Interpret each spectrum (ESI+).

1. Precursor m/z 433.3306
71.0851 100 C5H11+
149.0232 59 C8H5O3+
85.1012 36 C6H13+
57.0701 35 C4H9+
99.1165 26 C7H15+
86.1068 14
141.1628 11 C10H21+
167.0355 9
90.9750 7
83.0862 7 C6H11+
170.1034 6
127.1499 6
297.1329 6
190.0418 6
93.0321 5 C6H5O+
72.0879 5
80.9495 5
193.1526 5
Annotation: Ion C27H45O4+, likely [M+H]+ of C27H44O4; structure open. RT = 15.1 min.
Structure candidates for C27H44O4 [M+H]+, most likely first: CC(C)CCCCCCCOC(=O)c1ccccc1C(=O)OCCCCCCC(C)C (0.14); 2-O-decyl 1-O-nonyl benzene-1,2-dicarboxylate, CCCCCCCCCCOC(=O)c1ccccc1C(=O)OCCCCCCCCC (0.09); other (0.77)

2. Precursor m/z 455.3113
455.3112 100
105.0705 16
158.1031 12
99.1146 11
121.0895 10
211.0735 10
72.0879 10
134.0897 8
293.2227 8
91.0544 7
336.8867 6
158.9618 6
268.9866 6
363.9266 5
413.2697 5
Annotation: Composition C27H44NaO4+; not identified further. Another ion of the same compound would help confirm this. RT = 15.1 min

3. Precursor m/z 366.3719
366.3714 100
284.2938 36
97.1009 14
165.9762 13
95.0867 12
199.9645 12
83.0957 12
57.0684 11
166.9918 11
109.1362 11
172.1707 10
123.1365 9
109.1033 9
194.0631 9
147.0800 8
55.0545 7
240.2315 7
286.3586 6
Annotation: Tentative composition C24H48NO+. RT = 15.1 min

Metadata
Species: Nepenthes x ventrata
Mass spectrometer: Bruker Daltonics maXis series
Treatment: untreated (no prey)
Time: 0 h
Method: diluted 1:10 injection, positive mode
Extract: non-polar (MTBE)
Material: pitcher tissue
Data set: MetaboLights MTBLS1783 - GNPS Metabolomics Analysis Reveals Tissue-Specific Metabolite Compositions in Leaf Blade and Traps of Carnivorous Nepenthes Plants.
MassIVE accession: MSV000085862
